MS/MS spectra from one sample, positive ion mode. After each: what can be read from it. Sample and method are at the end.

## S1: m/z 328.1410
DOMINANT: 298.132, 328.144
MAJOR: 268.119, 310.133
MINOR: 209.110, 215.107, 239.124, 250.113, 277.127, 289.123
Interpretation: Neutral losses: CH2O to 298.132, C2H4O2 to 268.119. Eluted at 5.5 min.

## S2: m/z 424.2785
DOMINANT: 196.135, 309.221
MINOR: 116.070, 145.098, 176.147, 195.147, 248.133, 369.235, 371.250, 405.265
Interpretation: Tentative composition C22H38N3O5+. A better scan would help confirm this. Eluted at 4.8 min.

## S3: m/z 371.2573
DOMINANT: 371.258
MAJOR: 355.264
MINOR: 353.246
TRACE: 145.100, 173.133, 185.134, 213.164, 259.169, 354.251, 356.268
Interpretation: Composition C24H35O3+; not identified further. Eluted at 5.5 min.

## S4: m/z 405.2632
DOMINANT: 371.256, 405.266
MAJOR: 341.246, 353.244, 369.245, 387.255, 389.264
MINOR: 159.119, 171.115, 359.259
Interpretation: Neutral losses: CH2O2 to 359.259, CH2O2 + H2O to 341.246. Eluted at 5.4 min.

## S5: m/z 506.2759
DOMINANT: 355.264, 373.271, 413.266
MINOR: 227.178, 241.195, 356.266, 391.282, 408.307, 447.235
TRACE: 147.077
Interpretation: Composition C24H44NO8S+; not identified further. A better scan would help confirm this. Some main peaks are unassigned, so the spectrum may be mixed. Eluted at 4.8 min.

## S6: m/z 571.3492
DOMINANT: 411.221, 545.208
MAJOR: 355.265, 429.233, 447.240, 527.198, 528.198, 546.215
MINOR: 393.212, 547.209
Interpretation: Tentative composition C30H51O10+. A better scan would help confirm this. Some main peaks are unassigned, so the spectrum may be mixed. Eluted at 4.6 min.

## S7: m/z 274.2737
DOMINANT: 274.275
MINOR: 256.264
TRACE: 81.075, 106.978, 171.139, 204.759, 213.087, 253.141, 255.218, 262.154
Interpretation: Composition C16H36NO2+; not identified further. Eluted at 5.7 min.

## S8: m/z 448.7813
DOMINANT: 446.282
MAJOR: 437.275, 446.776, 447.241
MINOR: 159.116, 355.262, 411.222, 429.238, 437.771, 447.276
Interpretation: No confident match or formula. Eluted at 5.3 min.

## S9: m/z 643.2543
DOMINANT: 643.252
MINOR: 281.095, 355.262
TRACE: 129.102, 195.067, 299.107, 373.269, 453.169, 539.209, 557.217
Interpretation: No confident match or formula. Eluted at 5.7 min.

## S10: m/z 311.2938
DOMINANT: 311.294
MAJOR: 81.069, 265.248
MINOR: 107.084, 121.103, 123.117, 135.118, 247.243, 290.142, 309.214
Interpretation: Tentative composition C20H39O2+. Some main peaks are unassigned, so the spectrum may be mixed. Eluted at 5.5 min.

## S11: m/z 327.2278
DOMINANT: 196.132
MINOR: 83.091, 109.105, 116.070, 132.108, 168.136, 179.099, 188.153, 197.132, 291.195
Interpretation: Ion C17H31N2O4+, likely [M+H]+ of C17H30N2O4; structure open. A better scan would help confirm this. Eluted at 4.7 min.

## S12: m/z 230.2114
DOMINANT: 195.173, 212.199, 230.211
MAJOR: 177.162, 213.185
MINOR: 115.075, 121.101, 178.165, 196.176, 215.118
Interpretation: Composition C13H28NO2+; not identified further. Eluted at 4.8 min.

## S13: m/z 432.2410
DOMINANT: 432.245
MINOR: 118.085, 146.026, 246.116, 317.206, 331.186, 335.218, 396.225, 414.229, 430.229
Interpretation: No confident match or formula. Eluted at 4.4 min.

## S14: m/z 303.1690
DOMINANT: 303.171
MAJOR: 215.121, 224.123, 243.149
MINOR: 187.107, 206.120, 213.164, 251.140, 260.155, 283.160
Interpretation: Tentative composition C17H23N2O3+. A better scan would help confirm this. Eluted at 5.0 min.

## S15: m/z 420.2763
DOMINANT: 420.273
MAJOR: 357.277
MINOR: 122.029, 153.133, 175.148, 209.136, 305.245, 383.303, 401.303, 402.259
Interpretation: Not annotated. Eluted at 5.8 min.

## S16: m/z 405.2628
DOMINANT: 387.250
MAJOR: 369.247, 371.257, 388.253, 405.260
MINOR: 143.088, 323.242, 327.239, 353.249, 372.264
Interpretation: No confident match or formula. Eluted at 4.8 min.

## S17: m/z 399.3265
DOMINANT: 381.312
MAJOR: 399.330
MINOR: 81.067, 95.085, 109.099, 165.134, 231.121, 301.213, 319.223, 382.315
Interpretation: Small ions: 95.085 C7H11+. Eluted at 4.9 min.

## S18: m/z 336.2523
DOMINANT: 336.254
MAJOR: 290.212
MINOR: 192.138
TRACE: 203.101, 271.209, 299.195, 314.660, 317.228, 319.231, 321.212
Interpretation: Composition C20H34NO3+; not identified further. Eluted at 5.4 min.

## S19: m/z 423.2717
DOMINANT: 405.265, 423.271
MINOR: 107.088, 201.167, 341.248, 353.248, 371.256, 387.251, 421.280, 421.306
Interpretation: Neutral losses: 2 H2O to 387.251. Eluted at 5.5 min.

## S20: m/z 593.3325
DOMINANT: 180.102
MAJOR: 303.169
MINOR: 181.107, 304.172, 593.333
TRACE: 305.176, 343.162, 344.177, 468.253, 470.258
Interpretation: [M+H]+ of C33H44N4O6; best candidate, uncertain: Urobilinogen, CCC1=C(C)C(Cc2[nH]c(Cc3[nH]c(CC4NC(=O)C(C)=C4CC)c(C)c3CCC(=O)O)c(CCC(=O)O)c2C)NC1=O. Likely class: Tetrapyrroles and derivatives. Eluted at 5.8 min.
Chance of each structure for C33H44N4O6 [M+H]+: 0.62 Urobilinogen, CCC1=C(C)C(Cc2[nH]c(Cc3[nH]c(CC4NC(=O)C(C)=C4CC)c(C)c3CCC(=O)O)c(CCC(=O)O)c2C)NC1=O | 0.06 CCC1=C(C)C(Cc2[nH]c(Cc3[nH]c(CC4NC(=O)C(CC)=C4C)c(C)c3CCC(=O)O)c(CCC(=O)O)c2C)NC1=O | 0.32 none of these

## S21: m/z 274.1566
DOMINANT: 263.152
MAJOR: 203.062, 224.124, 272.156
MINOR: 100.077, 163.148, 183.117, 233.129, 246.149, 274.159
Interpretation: Small ions: 163.148 C12H19+. Eluted at 5.2 min.

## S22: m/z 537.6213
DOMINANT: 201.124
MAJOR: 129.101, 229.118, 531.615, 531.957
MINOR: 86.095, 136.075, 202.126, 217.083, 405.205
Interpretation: Small ions: 136.075 C8H10NO+. Often a marker: 136.075 (tyrosine immonium); isomers are possible. Eluted at 4.8 min.

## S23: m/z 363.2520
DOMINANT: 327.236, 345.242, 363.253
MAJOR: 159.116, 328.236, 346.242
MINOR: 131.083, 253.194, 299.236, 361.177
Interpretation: Composition C22H35O4+; not identified further. A better scan would help confirm this. Eluted at 4.4 min.

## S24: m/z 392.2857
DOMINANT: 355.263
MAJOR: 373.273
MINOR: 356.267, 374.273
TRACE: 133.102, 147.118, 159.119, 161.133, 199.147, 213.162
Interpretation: Tentative composition C24H39O4+. The selected precursor is its M+1 isotope peak. Eluted at 5.8 min.

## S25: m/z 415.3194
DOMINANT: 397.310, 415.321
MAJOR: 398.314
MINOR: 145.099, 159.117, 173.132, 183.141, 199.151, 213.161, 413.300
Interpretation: Ion C27H43O3+, likely [M+H]+ of C27H42O3; structure open. Eluted at 5.7 min.

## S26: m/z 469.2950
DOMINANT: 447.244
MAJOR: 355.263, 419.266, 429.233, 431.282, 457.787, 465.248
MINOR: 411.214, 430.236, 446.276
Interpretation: No confident match or formula. Eluted at 5.0 min.

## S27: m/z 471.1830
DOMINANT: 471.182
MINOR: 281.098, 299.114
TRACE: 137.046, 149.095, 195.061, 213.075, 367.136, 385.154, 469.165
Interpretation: Small ions: 137.046 C5H5N4O+. Eluted at 4.6 min.

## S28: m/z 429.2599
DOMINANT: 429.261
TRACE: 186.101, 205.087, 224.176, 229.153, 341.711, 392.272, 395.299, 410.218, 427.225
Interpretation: Tentative composition C24H38NaO5+. A better scan would help confirm this. Eluted at 5.4 min.

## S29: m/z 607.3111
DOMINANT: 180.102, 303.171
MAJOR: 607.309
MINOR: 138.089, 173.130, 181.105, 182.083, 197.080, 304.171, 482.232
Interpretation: Tentative composition C33H43N4O7+. Likely class: Tetrapyrroles and derivatives. Eluted at 4.5 min.

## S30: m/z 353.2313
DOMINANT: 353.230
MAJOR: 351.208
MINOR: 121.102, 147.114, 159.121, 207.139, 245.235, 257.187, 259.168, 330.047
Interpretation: Tentative composition C20H33O5+. Some main peaks are unassigned, so the spectrum may be mixed. Eluted at 5.4 min.

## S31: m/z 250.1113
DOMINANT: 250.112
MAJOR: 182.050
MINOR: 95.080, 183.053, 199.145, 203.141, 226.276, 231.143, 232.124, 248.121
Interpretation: Tentative composition C11H16N5S+. A better scan would help confirm this. Eluted at 4.5 min.

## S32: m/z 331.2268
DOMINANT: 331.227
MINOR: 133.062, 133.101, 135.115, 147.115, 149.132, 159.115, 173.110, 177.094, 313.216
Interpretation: Composition C21H31O3+; not identified further. Eluted at 4.5 min.

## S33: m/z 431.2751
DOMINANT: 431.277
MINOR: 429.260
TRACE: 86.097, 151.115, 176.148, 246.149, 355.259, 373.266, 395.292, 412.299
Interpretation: No annotation. Eluted at 5.3 min.

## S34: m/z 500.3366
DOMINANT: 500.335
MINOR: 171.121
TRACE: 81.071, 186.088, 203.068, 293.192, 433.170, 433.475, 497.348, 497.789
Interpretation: Tentative composition C30H46NO5+. Eluted at 4.9 min.

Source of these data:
Organism: Mus musculus
MS platform: maXis
Study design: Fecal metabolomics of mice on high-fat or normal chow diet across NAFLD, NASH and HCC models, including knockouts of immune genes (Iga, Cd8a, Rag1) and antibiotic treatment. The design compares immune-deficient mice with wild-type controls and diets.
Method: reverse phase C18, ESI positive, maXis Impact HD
Extract: ethanol-water (9:1)
Material: feces
Treatment: high-fat diet
Time: 11 months
Antibiotics: none
Strain: C57Bl/6
Health: HCC
Data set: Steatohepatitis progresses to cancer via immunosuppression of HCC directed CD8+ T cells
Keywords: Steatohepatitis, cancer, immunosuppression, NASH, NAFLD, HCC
